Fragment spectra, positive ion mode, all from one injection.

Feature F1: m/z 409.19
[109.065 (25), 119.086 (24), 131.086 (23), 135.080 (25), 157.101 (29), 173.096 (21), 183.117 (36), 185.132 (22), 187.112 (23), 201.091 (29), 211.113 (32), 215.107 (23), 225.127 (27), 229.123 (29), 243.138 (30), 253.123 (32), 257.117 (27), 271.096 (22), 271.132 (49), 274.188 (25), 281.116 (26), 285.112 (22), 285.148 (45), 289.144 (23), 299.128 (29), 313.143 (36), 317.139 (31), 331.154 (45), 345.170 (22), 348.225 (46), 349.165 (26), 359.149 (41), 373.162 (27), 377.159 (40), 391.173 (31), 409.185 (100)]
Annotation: Probably not a sample metabolite as such: calcium adduct ion, CaC17H36NO5Cl+. Observed at 442 s.

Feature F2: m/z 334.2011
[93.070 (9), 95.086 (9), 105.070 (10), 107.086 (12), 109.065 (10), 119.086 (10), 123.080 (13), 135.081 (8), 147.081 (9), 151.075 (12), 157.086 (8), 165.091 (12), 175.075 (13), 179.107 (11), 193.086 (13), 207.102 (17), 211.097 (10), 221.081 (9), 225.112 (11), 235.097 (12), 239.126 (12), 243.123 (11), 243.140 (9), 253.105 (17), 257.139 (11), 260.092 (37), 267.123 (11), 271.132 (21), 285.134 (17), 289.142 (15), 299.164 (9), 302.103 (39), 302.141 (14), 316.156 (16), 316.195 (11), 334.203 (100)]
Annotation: Fragments with one fitting formula: 157.086 C8H13O3+, 135.081 C9H11O+, 119.086 C9H11+, 107.086 C8H11+, 105.070 C8H9+, 95.086 C7H11+, 93.070 C7H9+. Formula: undetermined. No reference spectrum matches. Observed at 444 s.

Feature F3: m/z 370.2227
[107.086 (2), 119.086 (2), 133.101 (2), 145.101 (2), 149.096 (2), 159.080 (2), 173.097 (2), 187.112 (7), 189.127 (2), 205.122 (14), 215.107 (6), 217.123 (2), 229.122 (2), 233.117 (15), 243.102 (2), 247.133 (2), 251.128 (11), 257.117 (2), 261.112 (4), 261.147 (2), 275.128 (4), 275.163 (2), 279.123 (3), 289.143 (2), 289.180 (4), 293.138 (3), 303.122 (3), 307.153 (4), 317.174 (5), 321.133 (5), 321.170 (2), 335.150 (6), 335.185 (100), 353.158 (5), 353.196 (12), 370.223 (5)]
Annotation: Formula: undetermined. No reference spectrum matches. Observed at 444 s.

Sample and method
Source given for the study: environmental samples
Instrument: Q Exactive
Preparation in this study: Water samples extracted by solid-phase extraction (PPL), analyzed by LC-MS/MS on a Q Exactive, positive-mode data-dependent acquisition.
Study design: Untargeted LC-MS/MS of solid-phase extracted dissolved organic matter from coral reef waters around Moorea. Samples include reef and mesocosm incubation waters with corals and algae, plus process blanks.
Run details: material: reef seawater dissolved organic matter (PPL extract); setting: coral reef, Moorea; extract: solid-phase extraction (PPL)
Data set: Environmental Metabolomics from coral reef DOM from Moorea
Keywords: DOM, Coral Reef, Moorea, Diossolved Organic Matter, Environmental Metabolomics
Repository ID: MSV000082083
